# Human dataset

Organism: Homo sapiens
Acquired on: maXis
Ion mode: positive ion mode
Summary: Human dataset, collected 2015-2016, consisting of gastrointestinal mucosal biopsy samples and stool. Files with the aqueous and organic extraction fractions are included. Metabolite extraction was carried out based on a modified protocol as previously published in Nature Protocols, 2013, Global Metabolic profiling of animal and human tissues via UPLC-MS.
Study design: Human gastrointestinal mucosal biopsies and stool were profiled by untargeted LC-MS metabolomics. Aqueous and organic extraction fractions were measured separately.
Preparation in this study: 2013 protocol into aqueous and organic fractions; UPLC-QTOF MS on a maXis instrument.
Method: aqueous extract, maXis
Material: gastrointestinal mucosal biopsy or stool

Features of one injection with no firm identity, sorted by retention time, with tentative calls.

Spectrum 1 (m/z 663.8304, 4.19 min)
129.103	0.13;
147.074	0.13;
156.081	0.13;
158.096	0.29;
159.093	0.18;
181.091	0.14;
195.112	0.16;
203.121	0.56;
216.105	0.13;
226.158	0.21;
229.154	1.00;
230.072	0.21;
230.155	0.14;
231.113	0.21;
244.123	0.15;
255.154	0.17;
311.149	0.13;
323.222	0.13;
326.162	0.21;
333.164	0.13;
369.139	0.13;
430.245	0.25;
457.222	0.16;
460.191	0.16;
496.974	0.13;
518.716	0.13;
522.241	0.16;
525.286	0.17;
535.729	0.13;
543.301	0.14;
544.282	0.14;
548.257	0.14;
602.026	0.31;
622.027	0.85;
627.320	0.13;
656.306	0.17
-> Small ions: 158.096 C11H12N+, 156.081 C11H10N+, 129.103 C6H13N2O+.

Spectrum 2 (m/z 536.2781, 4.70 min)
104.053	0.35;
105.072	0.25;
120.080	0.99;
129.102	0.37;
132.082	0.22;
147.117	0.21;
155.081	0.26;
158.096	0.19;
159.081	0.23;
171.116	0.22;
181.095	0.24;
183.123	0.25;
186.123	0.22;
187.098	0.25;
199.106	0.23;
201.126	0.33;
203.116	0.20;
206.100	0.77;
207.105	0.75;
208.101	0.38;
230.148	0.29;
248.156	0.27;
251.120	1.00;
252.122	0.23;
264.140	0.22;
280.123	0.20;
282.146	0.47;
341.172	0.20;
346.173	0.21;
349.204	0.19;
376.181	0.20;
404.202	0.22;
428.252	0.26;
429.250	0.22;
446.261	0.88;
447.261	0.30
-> Small ions: 147.117 C11H15+, 132.082 C9H10N+, 120.080 C8H10N+.

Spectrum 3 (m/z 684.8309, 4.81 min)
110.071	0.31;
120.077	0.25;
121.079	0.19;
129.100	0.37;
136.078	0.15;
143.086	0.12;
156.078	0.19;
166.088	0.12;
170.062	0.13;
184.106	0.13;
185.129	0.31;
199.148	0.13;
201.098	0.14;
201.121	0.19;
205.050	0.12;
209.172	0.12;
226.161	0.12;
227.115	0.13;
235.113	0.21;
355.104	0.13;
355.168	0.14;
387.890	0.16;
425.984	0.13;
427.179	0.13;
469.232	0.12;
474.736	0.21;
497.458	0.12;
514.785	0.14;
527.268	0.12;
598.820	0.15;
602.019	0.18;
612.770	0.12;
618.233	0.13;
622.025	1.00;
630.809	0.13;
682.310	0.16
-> Small ions: 143.086 C11H11+.
